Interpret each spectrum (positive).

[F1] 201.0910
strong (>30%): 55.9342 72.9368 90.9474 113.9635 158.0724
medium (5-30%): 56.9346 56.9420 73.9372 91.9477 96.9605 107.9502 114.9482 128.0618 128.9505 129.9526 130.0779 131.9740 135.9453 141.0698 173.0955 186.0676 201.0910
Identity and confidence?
Composition C13H13O2+; not identified further. This ion alone may not settle the call. Much of the strong signal is not assigned to this ion. Retention 7.2 min.

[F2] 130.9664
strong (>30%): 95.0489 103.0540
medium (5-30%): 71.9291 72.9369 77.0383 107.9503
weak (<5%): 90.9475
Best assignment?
Likely inorganic or metal-containing ion. A better scan would help confirm this. Retention 7.3 min.

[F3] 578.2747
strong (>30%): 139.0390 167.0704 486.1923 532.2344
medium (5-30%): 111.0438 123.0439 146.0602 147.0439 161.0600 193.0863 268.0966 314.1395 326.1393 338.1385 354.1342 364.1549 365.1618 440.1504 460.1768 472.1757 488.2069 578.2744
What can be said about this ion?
Ion formula probably C33H40NO8+. Retention 7.3 min.

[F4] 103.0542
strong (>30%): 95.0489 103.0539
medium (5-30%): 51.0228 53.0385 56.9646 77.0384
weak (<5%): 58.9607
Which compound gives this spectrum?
Composition C8H7+; not identified further. Much of the strong signal is not assigned to this ion. Retention 7.3 min.

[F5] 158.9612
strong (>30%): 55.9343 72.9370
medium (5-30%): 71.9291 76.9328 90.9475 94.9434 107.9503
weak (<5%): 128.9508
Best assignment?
Likely inorganic or metal-containing ion. Retention 7.3 min.

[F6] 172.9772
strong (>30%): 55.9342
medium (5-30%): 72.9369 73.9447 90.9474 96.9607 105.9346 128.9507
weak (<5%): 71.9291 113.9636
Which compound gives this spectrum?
Likely inorganic or metal-containing ion. Retention 7.3 min.

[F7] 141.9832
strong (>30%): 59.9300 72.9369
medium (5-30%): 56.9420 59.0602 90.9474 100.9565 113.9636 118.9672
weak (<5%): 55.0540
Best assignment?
Likely inorganic or metal-containing ion. Retention 7.3 min.

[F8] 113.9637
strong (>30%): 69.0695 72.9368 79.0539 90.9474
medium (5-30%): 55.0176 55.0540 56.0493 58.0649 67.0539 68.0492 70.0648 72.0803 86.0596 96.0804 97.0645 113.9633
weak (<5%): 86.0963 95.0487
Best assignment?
Likely iron adduct ion: FeC2H4NO+. A better scan would help confirm this. Retention 7.3 min.

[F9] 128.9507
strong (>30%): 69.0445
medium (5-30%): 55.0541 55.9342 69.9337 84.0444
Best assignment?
Ion formula probably C2H3Cl2O2+. This spectrum alone may not be enough to confirm it. Much of the strong signal is not assigned to this ion. Retention 7.3 min.

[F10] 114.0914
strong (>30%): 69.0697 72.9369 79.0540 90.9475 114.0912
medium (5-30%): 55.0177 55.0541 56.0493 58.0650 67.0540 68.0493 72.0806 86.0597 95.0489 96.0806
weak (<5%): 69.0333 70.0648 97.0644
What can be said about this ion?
C6H12NO+; most likely C6H11NO as [M+H]+. No structure assigned. Retention 7.3 min.
Possible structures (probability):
- Caprolactam, OC1=NCCCCC1 as [M+H]+, p=12%
- Aminocaproic acid, NCCCCCC(=O)O as [M+H-H2O]+, p=4%
- Leucine, CC(C)CC(N)C(=O)O as [M+H-H2O]+, p=4%
- 3-iminohexan-2-one, CCCC(=N)C(C)=O as [M+H]+, p=3%
- none of these, p=77%
Peak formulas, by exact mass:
- 55.0177 C3H3O+ loss of C3H9N
- 55.0541 C4H7+ loss of C2H5NO
- 56.0493 C3H6N+ loss of C3H6O
- 58.0650 C3H8N+ loss of C3H4O
- 67.0540 C5H7+ loss of CH5NO
- 68.0493 C4H6N+ loss of C2H6O
- 69.0333 C4H5O+ loss of C2H7N
- 69.0697 C5H9+ loss of CH3NO
- 70.0648 C4H8N+ loss of C2H4O
- 72.0806 C4H10N+ loss of C2H2O
- 79.0540 C6H7+ loss of H2O + NH3
- 86.0597 C4H8NO+ loss of C2H4
- 96.0806 C6H10N+ loss of H2O
- 97.0644 C6H9O+ loss of NH3
- 114.0912 C6H12NO+ precursor

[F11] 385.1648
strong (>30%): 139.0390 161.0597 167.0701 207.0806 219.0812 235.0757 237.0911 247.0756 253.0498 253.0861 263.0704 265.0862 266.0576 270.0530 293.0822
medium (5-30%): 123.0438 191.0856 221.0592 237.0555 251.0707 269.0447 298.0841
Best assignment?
Ion formula probably C22H25O6+. Retention 7.3 min.
Peak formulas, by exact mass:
- 123.0438 C7H7O2+
- 139.0390 C7H7O3+
- 161.0597 C10H9O2+
- 167.0701 C9H11O3+
- 191.0856 C15H11+
- 207.0806 C15H11O+
- 221.0592 C15H9O2+
- 235.0757 C16H11O2+
- 237.0911 C16H13O2+
- 251.0707 C16H11O3+
- 253.0498 C15H9O4+
- 253.0861 C16H13O3+
- 265.0862 C17H13O3+
- 266.0576 C16H10O4+•
- 269.0447 C15H9O5+

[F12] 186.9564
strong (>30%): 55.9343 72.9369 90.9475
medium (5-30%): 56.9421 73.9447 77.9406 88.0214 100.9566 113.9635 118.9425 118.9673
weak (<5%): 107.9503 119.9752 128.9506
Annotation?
Likely inorganic or metal-containing ion. Retention 7.3 min.

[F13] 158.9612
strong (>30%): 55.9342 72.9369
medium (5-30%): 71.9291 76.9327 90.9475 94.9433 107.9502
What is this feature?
Likely inorganic or metal-containing ion. Retention 7.3 min.

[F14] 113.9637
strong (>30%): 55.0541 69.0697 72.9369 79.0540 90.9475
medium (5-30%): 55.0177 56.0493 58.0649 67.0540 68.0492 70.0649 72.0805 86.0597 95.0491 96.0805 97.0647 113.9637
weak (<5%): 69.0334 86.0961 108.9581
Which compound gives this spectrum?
Likely iron adduct ion: FeC2H4NO+. A better scan would help confirm this. Retention 7.3 min.

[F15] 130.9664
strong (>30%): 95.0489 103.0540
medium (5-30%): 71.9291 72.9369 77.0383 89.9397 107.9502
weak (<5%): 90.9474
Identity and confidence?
Likely inorganic or metal-containing ion. A better scan would help confirm this. Retention 7.4 min.

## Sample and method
Sample origin: Piper
Mass spectrometer: Orbitrap ID-X
Preparation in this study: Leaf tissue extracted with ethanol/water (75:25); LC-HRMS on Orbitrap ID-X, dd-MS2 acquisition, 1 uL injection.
Material: leaf
Method: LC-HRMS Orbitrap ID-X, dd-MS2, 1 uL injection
Extract: ethanol/water 75:25
Project: Piper Plants LC-HRMS Screening
Keywords: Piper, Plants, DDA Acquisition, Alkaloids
